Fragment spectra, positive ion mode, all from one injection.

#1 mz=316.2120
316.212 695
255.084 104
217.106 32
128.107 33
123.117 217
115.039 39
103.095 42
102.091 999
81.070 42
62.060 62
Likely formula C16H29NO5 ([M+H]+, ion C16H30NO5+). Likely class: Fatty Acyls. (p = 0.89). tR 2.7 min.
Possible structures for C16H29NO5 [M+H]+ (probability): COC(=O)CCC(=O)OCCN1C(C)(C)CC(O)CC1(C)C (11%) | CC1(C)CC(OC(=O)CCCC(=O)O)CC(C)(C)N1CCO (in silico) (3%) | COC(=O)CCC(=O)OC1CC(C)(C)N(CCO)C(C)(C)C1 (in silico) (3%) | something else (83%)
Peak formulas, by exact mass: 316.212: precursor | 123.117: C9H15+ | 102.091: C5H12NO+ | 81.070: C6H9+ | 62.060: C2H8NO+

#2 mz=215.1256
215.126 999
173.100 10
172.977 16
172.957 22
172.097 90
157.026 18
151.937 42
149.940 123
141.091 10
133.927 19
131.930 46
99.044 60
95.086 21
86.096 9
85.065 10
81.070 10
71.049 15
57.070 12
Ion formula probably C9H20NaO4+. The call may need more than this one scan. tR 2.7 min.

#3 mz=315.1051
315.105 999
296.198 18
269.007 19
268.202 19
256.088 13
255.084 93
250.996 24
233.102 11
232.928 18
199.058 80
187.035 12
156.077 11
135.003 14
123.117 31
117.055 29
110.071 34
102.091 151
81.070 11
Likely formula C12H20O8 ([M+Na]+, ion C12H20NaO8+). tR 2.7 min.

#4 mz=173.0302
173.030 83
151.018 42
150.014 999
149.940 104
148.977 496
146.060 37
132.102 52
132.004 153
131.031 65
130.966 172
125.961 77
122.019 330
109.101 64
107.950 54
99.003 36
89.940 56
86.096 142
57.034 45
No confident formula. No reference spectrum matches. tR 2.7 min.

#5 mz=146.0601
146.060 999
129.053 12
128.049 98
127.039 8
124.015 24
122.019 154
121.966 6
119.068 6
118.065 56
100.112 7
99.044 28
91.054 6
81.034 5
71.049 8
Composition C9H8NO+; not identified further. tR 2.7 min.

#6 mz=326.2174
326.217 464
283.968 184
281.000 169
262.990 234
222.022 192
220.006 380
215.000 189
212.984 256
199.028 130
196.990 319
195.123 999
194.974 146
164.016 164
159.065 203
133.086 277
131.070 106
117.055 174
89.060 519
Composition C14H32NO7+; not identified further. This ion alone may not settle the call. tR 2.7 min.

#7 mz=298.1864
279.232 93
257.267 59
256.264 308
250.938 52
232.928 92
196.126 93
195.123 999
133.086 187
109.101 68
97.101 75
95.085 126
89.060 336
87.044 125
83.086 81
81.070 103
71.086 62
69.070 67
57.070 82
Small ions: 133.086 C6H13O3+, 97.101 C7H13+, 95.085 C7H11+, 89.060 C4H9O2+, 87.044 C4H7O2+, 83.086 C6H11+, 81.070 C6H9+, 71.086 C5H11+, 69.070 C5H9+, 57.070 C4H9+. No confident formula. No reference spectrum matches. tR 2.8 min.

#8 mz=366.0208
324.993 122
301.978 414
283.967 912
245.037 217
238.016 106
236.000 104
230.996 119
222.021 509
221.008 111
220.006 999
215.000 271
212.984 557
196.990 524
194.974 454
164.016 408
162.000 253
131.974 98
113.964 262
Reads as iron adduct ion (FeC13H16N3O4S+). (p = 0.84). tR 2.8 min.

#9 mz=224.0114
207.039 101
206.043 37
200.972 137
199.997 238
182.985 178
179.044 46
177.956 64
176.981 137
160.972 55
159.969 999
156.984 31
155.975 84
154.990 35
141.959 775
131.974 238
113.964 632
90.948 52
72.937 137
Reads as inorganic or metal-containing ion. (p = 0.80). tR 2.8 min.

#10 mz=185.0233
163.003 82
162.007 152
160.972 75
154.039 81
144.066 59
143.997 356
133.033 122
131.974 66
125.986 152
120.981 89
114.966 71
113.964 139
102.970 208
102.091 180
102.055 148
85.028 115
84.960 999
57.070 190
No confident formula. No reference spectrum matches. tR 2.8 min.

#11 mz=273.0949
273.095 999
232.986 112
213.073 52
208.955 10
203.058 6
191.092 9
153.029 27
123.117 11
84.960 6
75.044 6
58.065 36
Composition C10H18NaO7+; not identified further. This ion alone may not settle the call. tR 2.8 min.

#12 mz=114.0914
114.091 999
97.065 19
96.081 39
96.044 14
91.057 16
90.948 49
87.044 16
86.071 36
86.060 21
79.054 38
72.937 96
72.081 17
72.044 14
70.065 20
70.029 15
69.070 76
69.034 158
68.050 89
[M+H]+ of C6H11NO; best candidate, uncertain: Caprolactam, OC1=NCCCCC1. (p = 0.66). tR 2.8 min.
Possible structures (probability): Caprolactam, OC1=NCCCCC1 as [M+H]+ (66%) | Aminocaproic acid, NCCCCCC(=O)O as [M+H-H2O]+ (4%) | something else (30%)
Peak formulas, by exact mass: 114.091: precursor | 97.065: C6H9O+ (NH3 lost) | 96.081: C6H10N+ (H2O lost) | 86.060: C4H8NO+ (C2H4 lost) | 79.054: C6H7+ (H2O + NH3 lost) | 72.081: C4H10N+ (C2H2O lost) | 72.044: C3H6NO+ (C3H6 lost) | 70.065: C4H8N+ (C2H4O lost) | 70.029: C3H4NO+ (C3H8 lost) | 69.070: C5H9+ (CH3NO lost) | 69.034: C4H5O+ (C2H7N lost) | 68.050: C4H6N+ (C2H6O lost)

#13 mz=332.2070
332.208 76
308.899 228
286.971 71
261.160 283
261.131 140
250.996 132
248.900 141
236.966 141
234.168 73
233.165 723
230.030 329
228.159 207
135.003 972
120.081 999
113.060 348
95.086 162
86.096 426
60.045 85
Ion formula probably C16H30NO6+. The call may need more than this one scan. tR 2.8 min.

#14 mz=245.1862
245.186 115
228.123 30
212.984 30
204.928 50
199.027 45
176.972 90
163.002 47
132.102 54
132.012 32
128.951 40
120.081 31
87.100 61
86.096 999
Likely H-Ile-Leu-OH, CCC(C)C(N)C(=O)NC(CC(C)C)C(=O)O or a close isomer (C12H24N2O3, [M+H]+). Likely class: Carboxylic acids and derivatives. (p = 0.75). tR 2.8 min.
Possible structures for C12H24N2O3 [M+H]+ (probability): Leucylleucine, CC(C)CC(N)C(=O)NC(CC(C)C)C(=O)O (30%) | H-Leu-Ile-OH, CCC(C)C(NC(=O)C(N)CC(C)C)C(=O)O (8%) | H-Ile-Leu-OH, CCC(C)C(N)C(=O)NC(CC(C)C)C(=O)O (6%) | Isoleucylisoleucine, CCC(C)C(N)C(=O)NC(C(=O)O)C(C)CC (4%) | something else (52%)
Peak formulas, by exact mass: 245.186: precursor | 132.102: C6H14NO2+ | 86.096: C5H12N+

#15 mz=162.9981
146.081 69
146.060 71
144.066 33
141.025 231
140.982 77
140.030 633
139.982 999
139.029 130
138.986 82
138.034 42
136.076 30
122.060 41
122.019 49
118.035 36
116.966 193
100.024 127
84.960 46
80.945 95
Reads as inorganic or metal-containing ion. (p = 0.80). tR 2.9 min.

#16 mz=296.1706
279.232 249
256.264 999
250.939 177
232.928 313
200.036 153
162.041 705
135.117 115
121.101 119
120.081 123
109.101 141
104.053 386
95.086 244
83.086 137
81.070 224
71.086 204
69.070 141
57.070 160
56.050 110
Small ions: 95.086 C7H11+, 83.086 C6H11+, 81.070 C6H9+, 71.086 C5H11+, 69.070 C5H9+, 57.070 C4H9+, 56.050 C3H6N+. No confident formula. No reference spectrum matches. tR 2.9 min.

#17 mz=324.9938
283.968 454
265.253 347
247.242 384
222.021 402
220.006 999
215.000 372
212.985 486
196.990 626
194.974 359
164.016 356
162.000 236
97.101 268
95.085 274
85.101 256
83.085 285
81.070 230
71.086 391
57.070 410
Reads as iron adduct ion (FeC11H13N2O4S+). (p = 0.58). tR 2.9 min.

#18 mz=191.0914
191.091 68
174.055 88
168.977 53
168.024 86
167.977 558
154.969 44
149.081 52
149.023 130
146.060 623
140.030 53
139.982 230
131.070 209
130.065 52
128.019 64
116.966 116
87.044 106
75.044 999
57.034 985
Likely formula C8H14O5 ([M+H]+, ion C8H15O5+). (p = 0.77). tR 2.9 min.
Peak formulas, by exact mass: 191.091: precursor | 149.081: C6H13O4+ (C2H2O lost) | 131.070: C6H11O3+ (C2H4O2 lost) | 87.044: C4H7O2+ | 75.044: C3H7O2+ | 57.034: C3H5O+

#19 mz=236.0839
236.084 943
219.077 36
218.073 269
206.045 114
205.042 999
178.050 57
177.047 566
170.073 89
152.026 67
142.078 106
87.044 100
[M+H]+ of C13H14ClNO; best candidate, uncertain: 6-(2-chlorophenyl)-6-(methylamino)cyclohex-2-en-1-one, CNC1(c2ccccc2Cl)CCC=CC1=O. Likely class: Benzene and substituted derivatives. (p = 0.53). tR 3.0 min.
Possible structures for C13H14ClNO [M+H]+ (probability): 6-(2-chlorophenyl)-6-(methylamino)cyclohex-2-en-1-one, CNC1(c2ccccc2Cl)CCC=CC1=O (53%) | something else (47%)
Peak formulas, by exact mass: 236.084: precursor | 218.073: C13H13ClN+ (H2O lost) | 205.042: C12H10ClO+ (CH5N lost) | 177.047: C11H10Cl+ (C2H5NO lost) | 170.073: C9H13ClN+ (C4H2O lost) | 152.026: C8H7ClN+ (C5H8O lost) | 142.078: C11H10+•

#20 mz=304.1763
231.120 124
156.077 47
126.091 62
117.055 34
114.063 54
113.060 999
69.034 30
Likely formula C14H22O6 ([M+NH4]+, ion C14H26NO6+). Likely class: Carboxylic acids and derivatives. (p = 0.86). tR 3.0 min.
Possible structures for C14H22O6 [M+NH4]+ (probability): C=C(C)C(=O)OCCOCCOCCOC(=O)C(=C)C (58%) | something else (42%)
Peak formulas, by exact mass: 113.060: C6H9O2+

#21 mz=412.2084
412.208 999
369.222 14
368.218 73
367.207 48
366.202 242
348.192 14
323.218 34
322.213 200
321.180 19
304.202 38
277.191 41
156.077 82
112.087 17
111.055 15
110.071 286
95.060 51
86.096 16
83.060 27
Precursor loses CO2 to 368.218, CH2O2 to 366.202. Ranked ion formulas (unconfirmed): C19H30N3O7+ (score 0.63, explains 85%). Top candidate: [M+H]+ of C19H29N3O7. If C19H30N3O7+: peaks explained: 368.218 C18H30N3O5+, 366.202 C18H28N3O5+, 348.192 C18H26N3O4+, 322.213 C17H28N3O3+, 321.180 C17H25N2O4+, 304.202 C17H26N3O2+, 277.191 C16H25N2O2+, 156.077 C6H10N3O2+, 112.087 C5H10N3+, 111.055 C5H7N2O+, 110.071 C5H8N3+, 95.060 C5H7N2+, 86.096 C5H12N+, 83.060 C4H7N2+. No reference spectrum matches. tR 3.0 min.

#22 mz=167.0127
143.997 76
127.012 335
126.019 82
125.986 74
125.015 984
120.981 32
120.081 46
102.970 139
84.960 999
Reads as calcium adduct ion (CaC5H7N2O2+). (p = 0.62). tR 3.1 min.

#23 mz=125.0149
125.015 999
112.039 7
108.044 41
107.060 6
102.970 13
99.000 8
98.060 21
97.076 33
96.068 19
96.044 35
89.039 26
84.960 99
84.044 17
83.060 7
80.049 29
Composition C7H6Cl+; not identified further. Possibly formed in the source. tR 3.1 min.

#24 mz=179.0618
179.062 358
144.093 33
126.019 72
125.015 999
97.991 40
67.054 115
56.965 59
Ion formula probably C11H12Cl+. Possibly formed in the source. (p = 0.86). tR 3.1 min.
Peak formulas, by exact mass: 179.062: precursor | 125.015: C7H6Cl+ (C4H6 lost) | 67.054: C5H7+

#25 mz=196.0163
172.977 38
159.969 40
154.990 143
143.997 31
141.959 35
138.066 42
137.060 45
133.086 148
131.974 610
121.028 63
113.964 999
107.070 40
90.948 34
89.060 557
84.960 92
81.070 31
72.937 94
Reads as iron adduct ion (FeC6H10N3O+). (p = 0.73). tR 3.1 min.

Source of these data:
Sample origin: Baboon
Acquired on: Q Exactive
Preparation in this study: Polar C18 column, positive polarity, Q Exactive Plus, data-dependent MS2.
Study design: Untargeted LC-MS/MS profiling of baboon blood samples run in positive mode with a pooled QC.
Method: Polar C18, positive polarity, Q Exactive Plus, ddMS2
Material: blood
Dataset: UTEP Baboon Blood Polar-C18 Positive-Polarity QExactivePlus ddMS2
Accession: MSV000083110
